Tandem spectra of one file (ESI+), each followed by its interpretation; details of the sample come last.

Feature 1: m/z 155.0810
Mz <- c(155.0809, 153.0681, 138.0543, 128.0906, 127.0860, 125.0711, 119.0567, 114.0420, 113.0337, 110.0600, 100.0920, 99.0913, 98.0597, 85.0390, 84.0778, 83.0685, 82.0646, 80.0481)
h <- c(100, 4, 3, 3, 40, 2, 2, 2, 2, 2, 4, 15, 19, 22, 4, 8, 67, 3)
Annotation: Likely Cyclo-prolylglycine, O=C1NCC(=O)N2CCCC12 or a close isomer (C7H10N2O2, [M+H]+). Class: Carboxylic acids and derivatives. Eluted at 0.9 min.
Annotated peaks: m/z 155.0809 precursor | m/z 138.0543 C7H8NO2+ | m/z 127.0860 C6H11N2O+ | m/z 99.0913 C5H11N2+ | m/z 98.0597 C5H8NO+ | m/z 85.0390 C3H5N2O+ | m/z 82.0646 C5H8N+
Candidates for C7H10N2O2 [M+H]+, with the chance of each: 80% Cyclo-prolylglycine, O=C1NCC(=O)N2CCCC12 | 8% 3-prop-2-enylpiperazine-2,5-dione, C=CCC1NC(=O)CNC1=O | 12% other

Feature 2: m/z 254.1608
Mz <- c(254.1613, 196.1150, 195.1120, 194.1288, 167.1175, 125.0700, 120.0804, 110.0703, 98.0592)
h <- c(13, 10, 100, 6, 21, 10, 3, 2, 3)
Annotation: [M+H]+ of C11H19N5O2; a weak lead is Verpacamide A, NC(N)=NCCCC1NC(=O)C2CCCN2C1=O or something close to it. Class: Carboxylic acids and derivatives. Eluted at 0.9 min.
Annotated peaks: m/z 254.1613 precursor | m/z 195.1120 C10H15N2O2+ | m/z 194.1288 C10H16N3O+ | m/z 167.1175 C9H15N2O+
Candidates for C11H19N5O2 [M+H]+, with the chance of each: 58% Verpacamide A, NC(N)=NCCCC1NC(=O)C2CCCN2C1=O | 42% other

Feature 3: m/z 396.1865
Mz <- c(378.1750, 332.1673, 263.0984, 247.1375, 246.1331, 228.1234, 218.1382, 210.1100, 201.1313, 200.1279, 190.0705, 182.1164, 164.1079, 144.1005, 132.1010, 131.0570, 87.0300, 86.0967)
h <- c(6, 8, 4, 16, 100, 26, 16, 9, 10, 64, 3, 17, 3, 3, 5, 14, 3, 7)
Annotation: Likely formula C16H29NO10 ([M+H]+, ion C16H30NO10+). Eluted at 0.9 min.
Annotated peaks: m/z 378.1750 C16H28NO9+ | m/z 246.1331 C11H20NO5+ | m/z 228.1234 C11H18NO4+ | m/z 218.1382 C10H20NO4+ | m/z 200.1279 C10H18NO3+ | m/z 132.1010 C6H14NO2+ | m/z 86.0967 C5H12N+

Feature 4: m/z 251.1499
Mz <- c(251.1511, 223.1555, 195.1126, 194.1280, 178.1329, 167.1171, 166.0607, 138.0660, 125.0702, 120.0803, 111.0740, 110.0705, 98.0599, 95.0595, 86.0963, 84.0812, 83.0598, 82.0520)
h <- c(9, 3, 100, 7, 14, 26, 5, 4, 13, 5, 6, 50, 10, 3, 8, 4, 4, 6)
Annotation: Likely formula C12H18N4O2 ([M+H]+, ion C12H19N4O2+). Class: Carboxylic acids and derivatives. Eluted at 0.9 min.
Annotated peaks: m/z 251.1511 precursor | m/z 195.1126 C10H15N2O2+ | m/z 194.1280 C10H16N3O+ | m/z 178.1329 C10H16N3+ | m/z 167.1171 C9H15N2O+ | m/z 166.0607 C7H8N3O2+ | m/z 138.0660 C6H8N3O+ | m/z 125.0702 C6H9N2O+ | m/z 120.0803 C8H10N+ | m/z 110.0705 C5H8N3+ | m/z 98.0599 C5H8NO+ | m/z 86.0963 C5H12N+ | m/z 84.0812 C5H10N+
Candidates for C12H18N4O2 [M+H]+, with the chance of each: 37% Cyclo(histidyl-leucyl), CC(C)CC1NC(=O)C(Cc2cnc[nH]2)NC1=O | 63% other

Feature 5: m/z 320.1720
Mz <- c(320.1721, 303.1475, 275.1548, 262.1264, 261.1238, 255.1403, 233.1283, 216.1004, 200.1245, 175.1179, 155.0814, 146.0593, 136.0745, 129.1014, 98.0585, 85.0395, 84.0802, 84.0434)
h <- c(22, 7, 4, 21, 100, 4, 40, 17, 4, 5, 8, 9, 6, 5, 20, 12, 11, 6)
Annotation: [M+H]+ of C15H21N5O3; a weak lead is N=C(N)NCCCC1NC(=O)C(Cc2ccc(O)cc2)NC1=O or something close to it. Eluted at 1.0 min.
Annotated peaks: m/z 320.1721 precursor | m/z 261.1238 C14H17N2O3+ | m/z 233.1283 C13H17N2O2+ | m/z 216.1004 C11H12N4O+• | m/z 175.1179 C6H15N4O2+ | m/z 155.0814 C7H11N2O2+ | m/z 146.0593 C9H8NO+ | m/z 129.1014 C6H13N2O+ | m/z 85.0395 C3H5N2O+ | m/z 84.0802 C5H10N+
Candidates for C15H21N5O3 [M+H]+, with the chance of each: 66% N=C(N)NCCCC1NC(=O)C(Cc2ccc(O)cc2)NC1=O | 34% other

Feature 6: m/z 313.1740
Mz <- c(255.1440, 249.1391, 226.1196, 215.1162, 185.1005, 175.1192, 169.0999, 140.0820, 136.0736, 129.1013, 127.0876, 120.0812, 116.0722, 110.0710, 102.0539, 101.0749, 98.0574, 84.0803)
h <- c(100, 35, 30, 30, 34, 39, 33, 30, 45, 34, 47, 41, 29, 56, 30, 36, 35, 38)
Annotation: Fragments with one fitting formula: 120.0812 C8H10N+, 110.0710 C5H8N3+, 84.0803 C5H10N+. No formula scored well. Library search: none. Eluted at 1.0 min.

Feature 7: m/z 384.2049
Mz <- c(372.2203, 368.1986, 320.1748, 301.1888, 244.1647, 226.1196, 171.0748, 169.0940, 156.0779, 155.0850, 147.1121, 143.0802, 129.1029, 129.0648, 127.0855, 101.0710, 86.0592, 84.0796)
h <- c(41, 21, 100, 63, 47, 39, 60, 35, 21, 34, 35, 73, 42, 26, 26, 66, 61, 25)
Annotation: Fragments with one fitting formula: 155.0850 C12H11+, 147.1121 C6H15N2O2+, 129.1029 C6H13N2O+, 101.0710 C4H9N2O+, 86.0592 C4H8NO+. No formula scored well. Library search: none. Eluted at 1.0 min.

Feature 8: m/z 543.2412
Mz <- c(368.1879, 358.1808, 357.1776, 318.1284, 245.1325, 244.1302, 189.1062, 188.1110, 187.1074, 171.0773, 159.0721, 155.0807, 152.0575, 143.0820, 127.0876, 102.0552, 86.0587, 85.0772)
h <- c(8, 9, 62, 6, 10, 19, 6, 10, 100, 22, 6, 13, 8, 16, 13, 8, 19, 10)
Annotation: Likely formula C22H34N6O10 ([M+H]+, ion C22H35N6O10+). Eluted at 1.0 min.
Annotated peaks: m/z 187.1074 C8H15N2O3+ | m/z 171.0773 C7H11N2O3+ | m/z 155.0807 C7H11N2O2+ | m/z 152.0575 C5H6N5O+ | m/z 143.0820 C6H11N2O2+ | m/z 127.0876 C6H11N2O+ | m/z 102.0552 C4H8NO2+

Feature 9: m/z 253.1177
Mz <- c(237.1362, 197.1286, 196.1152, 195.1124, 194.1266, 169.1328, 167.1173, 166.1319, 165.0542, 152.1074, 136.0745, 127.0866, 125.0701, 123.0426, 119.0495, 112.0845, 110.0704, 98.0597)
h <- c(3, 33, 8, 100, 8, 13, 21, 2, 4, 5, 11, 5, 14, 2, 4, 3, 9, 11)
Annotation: Tentative composition C12H17N2O4+. The call may need more than this one scan. Eluted at 1.0 min.
Annotated peaks: m/z 197.1286 C10H17N2O2+ | m/z 195.1124 C10H15N2O2+ | m/z 169.1328 C9H17N2O+ | m/z 167.1173 C9H15N2O+ | m/z 152.1074 C9H14NO+ | m/z 127.0866 C6H11N2O+ | m/z 125.0701 C6H9N2O+ | m/z 98.0597 C5H8NO+
Candidates for C12H16N2O4 [M+H]+, with the chance of each: 40% Ser-phe, NC(CO)C(=O)NC(Cc1ccccc1)C(=O)O | 60% other

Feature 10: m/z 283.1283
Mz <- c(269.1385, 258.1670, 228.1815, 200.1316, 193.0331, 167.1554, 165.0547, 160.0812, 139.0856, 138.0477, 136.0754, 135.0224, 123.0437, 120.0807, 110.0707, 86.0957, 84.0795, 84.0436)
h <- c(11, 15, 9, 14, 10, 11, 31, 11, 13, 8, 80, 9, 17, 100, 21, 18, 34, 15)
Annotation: Likely formula C13H18N2O5 ([M+H]+, ion C13H19N2O5+). Class: Carboxylic acids and derivatives. A better scan would help confirm this. Eluted at 1.0 min.
Annotated peaks: m/z 165.0547 C9H9O3+ | m/z 139.0856 C7H11N2O+ | m/z 136.0754 C8H10NO+ | m/z 123.0437 C7H7O2+ | m/z 120.0807 C8H10N+ | m/z 86.0957 C5H12N+ | m/z 84.0436 C4H6NO+
Candidates for C13H18N2O5 [M+H]+, with the chance of each: 17% Thr-Tyr, CC(O)C(N)C(=O)NC(Cc1ccc(O)cc1)C(=O)O | 83% other

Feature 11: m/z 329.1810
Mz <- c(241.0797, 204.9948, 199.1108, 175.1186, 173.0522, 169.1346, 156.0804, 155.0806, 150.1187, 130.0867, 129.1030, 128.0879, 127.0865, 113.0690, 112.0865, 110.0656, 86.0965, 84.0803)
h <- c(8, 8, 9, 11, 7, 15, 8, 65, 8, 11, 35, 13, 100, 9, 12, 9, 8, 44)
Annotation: Tentative composition C14H25N4O5+. A better scan would help confirm this. Eluted at 1.0 min.
Annotated peaks: m/z 175.1186 C6H15N4O2+ | m/z 156.0804 C11H10N+ | m/z 155.0806 C7H11N2O2+ | m/z 130.0867 C6H12NO2+ | m/z 129.1030 C6H13N2O+ | m/z 127.0865 C6H11N2O+ | m/z 112.0865 C5H10N3+ | m/z 86.0965 C5H12N+ | m/z 84.0803 C5H10N+

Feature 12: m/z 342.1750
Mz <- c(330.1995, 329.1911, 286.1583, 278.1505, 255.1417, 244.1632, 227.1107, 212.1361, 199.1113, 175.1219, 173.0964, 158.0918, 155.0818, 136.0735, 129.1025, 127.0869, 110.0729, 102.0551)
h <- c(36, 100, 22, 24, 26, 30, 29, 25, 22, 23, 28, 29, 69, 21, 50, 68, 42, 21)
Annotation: Fragments with one fitting formula: 158.0918 C6H12N3O2+, 129.1025 C6H13N2O+, 127.0869 C6H11N2O+, 102.0551 C4H8NO2+. No formula scored well. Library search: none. Eluted at 1.0 min.

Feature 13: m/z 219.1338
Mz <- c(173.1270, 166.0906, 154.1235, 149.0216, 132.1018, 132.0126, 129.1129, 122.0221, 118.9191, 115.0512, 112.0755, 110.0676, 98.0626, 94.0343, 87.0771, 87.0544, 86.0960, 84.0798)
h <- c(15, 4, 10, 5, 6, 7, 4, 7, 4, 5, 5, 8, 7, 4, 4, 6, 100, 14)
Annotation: [M+H]+ of C9H18N2O4; a weak lead is Serylleucine, CC(C)CC(NC(=O)C(N)CO)C(=O)O or something close to it. Class: Carboxylic acids and derivatives. Eluted at 1.0 min.
Annotated peaks: m/z 132.1018 C6H14NO2+ | m/z 112.0755 C6H10NO+ | m/z 87.0544 C3H7N2O+ | m/z 86.0960 C5H12N+ | m/z 84.0798 C5H10N+

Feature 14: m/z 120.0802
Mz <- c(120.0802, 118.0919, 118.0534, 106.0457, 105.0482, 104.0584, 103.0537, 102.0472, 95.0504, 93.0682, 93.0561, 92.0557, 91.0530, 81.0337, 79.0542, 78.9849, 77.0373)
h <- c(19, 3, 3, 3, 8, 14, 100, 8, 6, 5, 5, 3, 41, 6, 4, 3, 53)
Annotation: Composition C8H10N+; not identified further. A better scan would help confirm this. Eluted at 1.0 min.

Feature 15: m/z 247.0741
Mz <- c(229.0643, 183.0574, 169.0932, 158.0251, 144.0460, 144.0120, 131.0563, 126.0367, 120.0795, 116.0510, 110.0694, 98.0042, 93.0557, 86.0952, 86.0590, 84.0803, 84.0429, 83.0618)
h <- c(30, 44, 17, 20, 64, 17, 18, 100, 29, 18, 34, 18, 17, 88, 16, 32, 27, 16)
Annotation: Tentative composition C9H15N2O4S+. A better scan would help confirm this. Eluted at 1.1 min.

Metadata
Sample origin: Propionibacterium humerusii
MS platform: maXis
Time: 72 h anaerobic incubation
Material: bacterial culture
Method: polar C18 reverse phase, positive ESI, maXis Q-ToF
Strain: Propionibacterium acnes HL044PA1
Medium: fecal culture medium with bile salts
Extract: methanol
Project: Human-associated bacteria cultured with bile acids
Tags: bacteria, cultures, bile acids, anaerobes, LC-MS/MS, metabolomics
